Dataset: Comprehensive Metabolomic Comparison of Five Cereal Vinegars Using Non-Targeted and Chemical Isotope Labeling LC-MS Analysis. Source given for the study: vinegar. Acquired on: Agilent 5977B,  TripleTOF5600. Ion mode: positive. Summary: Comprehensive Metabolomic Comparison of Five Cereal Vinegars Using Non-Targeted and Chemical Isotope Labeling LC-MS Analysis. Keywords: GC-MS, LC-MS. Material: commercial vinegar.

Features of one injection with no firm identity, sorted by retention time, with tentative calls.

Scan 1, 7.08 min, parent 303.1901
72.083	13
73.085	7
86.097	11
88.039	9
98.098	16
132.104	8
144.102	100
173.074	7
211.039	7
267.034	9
Best ion formula, uncertain: C14H27N2O5+. The call may need more than this one scan. Confidence 0.59.
Peak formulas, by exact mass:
m/z 86.097 C5H12N+
m/z 88.039 C3H6NO2+
m/z 144.102 C7H14NO2+

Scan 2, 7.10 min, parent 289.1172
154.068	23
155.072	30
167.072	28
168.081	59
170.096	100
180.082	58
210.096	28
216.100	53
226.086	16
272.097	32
By mass alone: 170.096 C12H12N+.

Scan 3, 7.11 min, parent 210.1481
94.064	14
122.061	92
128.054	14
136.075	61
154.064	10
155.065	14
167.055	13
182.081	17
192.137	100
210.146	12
Best ion formula, uncertain: C12H20NO2+. Confidence 0.62.
Peak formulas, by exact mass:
m/z 122.061 C7H8NO+ (loss of C5H12O)
m/z 136.075 C8H10NO+ (loss of C4H10O)
m/z 192.137 C12H18NO+ (loss of H2O)

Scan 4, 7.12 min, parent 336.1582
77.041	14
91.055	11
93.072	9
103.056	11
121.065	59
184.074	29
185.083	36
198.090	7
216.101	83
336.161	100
By mass alone: 121.065 C8H9O+, 91.055 C7H7+.

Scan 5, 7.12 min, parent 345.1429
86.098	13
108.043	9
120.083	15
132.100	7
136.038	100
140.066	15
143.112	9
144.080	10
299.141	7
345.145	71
Likely formula C18H20N2O5 ([M+H]+, ion C18H21N2O5+).

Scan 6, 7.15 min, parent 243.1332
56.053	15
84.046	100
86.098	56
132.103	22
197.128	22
Best ion formula, uncertain: C11H19N2O4+. This ion alone may not settle the call.

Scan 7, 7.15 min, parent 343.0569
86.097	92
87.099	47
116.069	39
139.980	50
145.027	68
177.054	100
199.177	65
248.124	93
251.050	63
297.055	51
Mass differences fit C8H13NO5 to 139.980. By mass alone: 86.097 C5H12N+.

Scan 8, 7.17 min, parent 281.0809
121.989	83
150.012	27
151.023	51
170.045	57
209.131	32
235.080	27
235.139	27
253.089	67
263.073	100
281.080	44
Mass differences fit H2O to 263.073.

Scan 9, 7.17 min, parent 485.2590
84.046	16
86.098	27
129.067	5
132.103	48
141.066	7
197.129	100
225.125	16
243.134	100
Best ion formula, uncertain: C22H37N4O8+. Confidence 0.90.
Peak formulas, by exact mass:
m/z 129.067 C5H9N2O2+
m/z 132.103 C6H14NO2+
m/z 141.066 C6H9N2O2+
m/z 197.129 C10H17N2O2+
m/z 225.125 C11H17N2O3+
m/z 243.134 C11H19N2O4+

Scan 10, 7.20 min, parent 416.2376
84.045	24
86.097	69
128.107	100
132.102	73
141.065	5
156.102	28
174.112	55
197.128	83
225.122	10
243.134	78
Likely formula C19H33N3O7 ([M+H]+, ion C19H34N3O7+). Confidence 0.81.
Peak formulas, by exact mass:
m/z 84.045 C4H6NO+
m/z 86.097 C5H12N+
m/z 128.107 C7H14NO+
m/z 132.102 C6H14NO2+
m/z 141.065 C6H9N2O2+
m/z 156.102 C8H14NO2+
m/z 174.112 C8H16NO3+
m/z 197.128 C10H17N2O2+
m/z 225.122 C11H17N2O3+
m/z 243.134 C11H19N2O4+

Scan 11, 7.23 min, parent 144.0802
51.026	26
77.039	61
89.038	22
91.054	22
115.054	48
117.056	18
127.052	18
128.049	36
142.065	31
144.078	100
Candidate ion formulas, none certain: C10H10N+, score 0.94. If C10H10N+: fragments: 128.049 C9H6N+, 115.054 C9H7+, 91.054 C7H7+, 89.038 C7H5+, 77.039 C6H5+.

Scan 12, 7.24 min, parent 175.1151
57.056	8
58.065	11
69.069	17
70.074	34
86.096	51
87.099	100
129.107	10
Composition C8H16NO3+; not identified further. What was isolated is the M+1 isotope of that ion.

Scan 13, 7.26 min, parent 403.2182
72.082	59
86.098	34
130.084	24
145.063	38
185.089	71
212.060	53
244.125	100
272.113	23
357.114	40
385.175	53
By mass alone: 86.098 C5H12N+.

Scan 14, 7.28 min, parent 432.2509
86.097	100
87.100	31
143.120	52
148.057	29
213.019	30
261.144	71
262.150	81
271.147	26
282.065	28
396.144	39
Best ion formula, uncertain: C19H35N4O7+. What was isolated is the M+1 isotope of that ion.

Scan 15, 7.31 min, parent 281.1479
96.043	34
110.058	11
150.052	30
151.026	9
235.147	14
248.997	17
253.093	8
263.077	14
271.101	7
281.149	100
No confident match or formula.

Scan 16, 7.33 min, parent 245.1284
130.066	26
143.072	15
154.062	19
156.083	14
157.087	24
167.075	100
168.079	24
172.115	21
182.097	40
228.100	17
By mass alone: 130.066 C9H8N+.

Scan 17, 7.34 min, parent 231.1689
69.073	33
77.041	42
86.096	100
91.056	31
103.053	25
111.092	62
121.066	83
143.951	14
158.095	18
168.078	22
Best ion formula, uncertain: C11H23N2O3+. The call may need more than this one scan. Confidence 0.64.
Peak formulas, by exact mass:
m/z 86.096 C5H12N+
m/z 111.092 C6H11N2+
m/z 121.066 C8H9O+

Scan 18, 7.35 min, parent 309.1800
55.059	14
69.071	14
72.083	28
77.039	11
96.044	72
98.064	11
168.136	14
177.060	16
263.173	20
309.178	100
By mass alone: 77.039 C6H5+.

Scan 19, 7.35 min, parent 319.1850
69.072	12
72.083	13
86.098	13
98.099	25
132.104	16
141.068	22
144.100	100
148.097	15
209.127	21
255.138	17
By mass alone: 148.097 C6H14NO3+.

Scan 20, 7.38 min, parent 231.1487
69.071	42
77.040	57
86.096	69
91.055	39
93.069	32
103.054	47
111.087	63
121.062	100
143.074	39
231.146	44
Likely formula C14H18N2O ([M+H]+, ion C14H19N2O+). Confidence 0.71.
Peak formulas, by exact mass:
m/z 69.071 C5H9+
m/z 77.040 C6H5+
m/z 86.096 C5H12N+
m/z 91.055 C7H7+
m/z 93.069 C7H9+
m/z 103.054 C8H7+
m/z 143.074 C10H9N+•

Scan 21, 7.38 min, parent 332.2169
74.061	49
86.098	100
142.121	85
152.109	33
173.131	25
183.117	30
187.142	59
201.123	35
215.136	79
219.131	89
Composition C15H30N3O5+; not identified further. This scan alone may not settle the call.

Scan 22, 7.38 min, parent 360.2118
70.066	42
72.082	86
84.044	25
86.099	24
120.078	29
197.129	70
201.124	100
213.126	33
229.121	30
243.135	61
Likely formula C16H29N3O6 ([M+H]+, ion C16H30N3O6+). This scan alone may not settle the call. Confidence 0.93.
Structure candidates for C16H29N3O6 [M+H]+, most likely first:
0.06 Val-Glu-Ile, CCC(C)C(NC(=O)C(CCC(=O)O)NC(=O)C(N)C(C)C)C(=O)O
0.06 Val-Glu-Leu, CC(C)CC(NC(=O)C(CCC(=O)O)NC(=O)C(N)C(C)C)C(=O)O
0.88 not listed
Peak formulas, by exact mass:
m/z 70.066 C4H8N+
m/z 84.044 C4H6NO+
m/z 197.129 C10H17N2O2+
m/z 201.124 C9H17N2O3+
m/z 243.135 C11H19N2O4+

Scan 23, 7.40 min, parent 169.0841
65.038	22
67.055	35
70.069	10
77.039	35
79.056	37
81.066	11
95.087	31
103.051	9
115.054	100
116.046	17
Best ion formula, uncertain: C9H13O3+. This ion alone may not settle the call. Confidence 0.63.
Peak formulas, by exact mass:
m/z 65.038 C5H5+
m/z 67.055 C5H7+
m/z 77.039 C6H5+ (loss of C3H8O3)
m/z 115.054 C9H7+ (loss of 3 H2O)

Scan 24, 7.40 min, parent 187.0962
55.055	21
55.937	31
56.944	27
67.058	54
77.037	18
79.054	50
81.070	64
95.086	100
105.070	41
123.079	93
Likely formula C9H14O4 ([M+H]+, ion C9H15O4+). This scan alone may not settle the call. Confidence 0.90.
Peak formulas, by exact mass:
m/z 55.055 C4H7+
m/z 79.054 C6H7+
m/z 81.070 C6H9+
m/z 95.086 C7H11+ (loss of C2H4O4)
m/z 105.070 C8H9+ (loss of CH6O4)

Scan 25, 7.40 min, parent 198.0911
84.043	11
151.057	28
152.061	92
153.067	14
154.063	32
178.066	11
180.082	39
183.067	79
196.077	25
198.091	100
Best ion formula, uncertain: C13H12NO+. The call may need more than this one scan.

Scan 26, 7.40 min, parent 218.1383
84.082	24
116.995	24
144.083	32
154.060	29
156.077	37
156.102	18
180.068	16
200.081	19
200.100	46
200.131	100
Composition C10H20NO4+; not identified further.

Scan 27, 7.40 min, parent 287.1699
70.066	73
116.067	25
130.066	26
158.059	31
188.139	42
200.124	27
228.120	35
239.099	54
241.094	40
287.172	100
Best ion formula, uncertain: C12H23N4O4+. This scan alone may not settle the call.

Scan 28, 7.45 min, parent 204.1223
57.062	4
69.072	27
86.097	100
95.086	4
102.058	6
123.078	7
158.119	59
Best ion formula, uncertain: C9H18NO4+. This ion alone may not settle the call. Confidence 0.66.
Peak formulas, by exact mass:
m/z 86.097 C5H12N+
m/z 95.086 C7H11+

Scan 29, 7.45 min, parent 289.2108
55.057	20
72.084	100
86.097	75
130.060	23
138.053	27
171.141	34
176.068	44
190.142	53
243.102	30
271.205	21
Best ion formula, uncertain: C14H29N2O4+. Some main peaks are unassigned, so the spectrum may be mixed.

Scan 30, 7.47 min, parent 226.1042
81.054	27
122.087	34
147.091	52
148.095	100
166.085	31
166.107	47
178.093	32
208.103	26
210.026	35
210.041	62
Composition C9H17NNaO4+; not identified further. This ion alone may not settle the call.

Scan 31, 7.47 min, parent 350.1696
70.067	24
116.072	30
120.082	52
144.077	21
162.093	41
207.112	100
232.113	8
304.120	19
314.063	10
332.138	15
Likely Ser-Phe-Pro, NC(CO)C(=O)NC(Cc1ccccc1)C(=O)N1CCCC1C(=O)O or a close isomer (C17H23N3O5, [M+H]+). Confidence 0.79.
Structure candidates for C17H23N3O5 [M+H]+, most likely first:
0.79 Ser-Phe-Pro, NC(CO)C(=O)NC(Cc1ccccc1)C(=O)N1CCCC1C(=O)O
0.03 Phe-Ser-Pro, NC(Cc1ccccc1)C(=O)NC(CO)C(=O)N1CCCC1C(=O)O
0.18 not listed
Peak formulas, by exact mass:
m/z 120.082 C8H10N+
m/z 144.077 C5H10N3O2+
m/z 207.112 C11H15N2O2+
m/z 304.120 C16H18NO5+ (loss of CH6N2)
m/z 332.138 C17H20N2O5+•

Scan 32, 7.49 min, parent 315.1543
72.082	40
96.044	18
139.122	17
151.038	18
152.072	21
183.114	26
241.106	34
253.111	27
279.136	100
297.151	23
Mass differences fit 2 H2O to 279.136, C5H8O4 to 183.114, C6H8O6 to 139.122.

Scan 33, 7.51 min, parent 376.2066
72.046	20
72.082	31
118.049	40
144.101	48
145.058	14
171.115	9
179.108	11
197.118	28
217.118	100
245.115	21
Best ion formula, uncertain: C16H30N3O7+. This scan alone may not settle the call. Confidence 0.77.
Peak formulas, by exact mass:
m/z 72.082 C4H10N+
m/z 118.049 C4H8NO3+
m/z 144.101 C7H14NO2+
m/z 179.108 C11H15O2+
m/z 197.118 C11H17O3+
m/z 217.118 C9H17N2O4+
m/z 245.115 C10H17N2O5+

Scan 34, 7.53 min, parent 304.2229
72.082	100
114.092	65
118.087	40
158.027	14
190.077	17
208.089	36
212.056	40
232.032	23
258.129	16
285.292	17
By mass alone: 118.087 C5H12NO2+, 114.092 C6H12NO+.
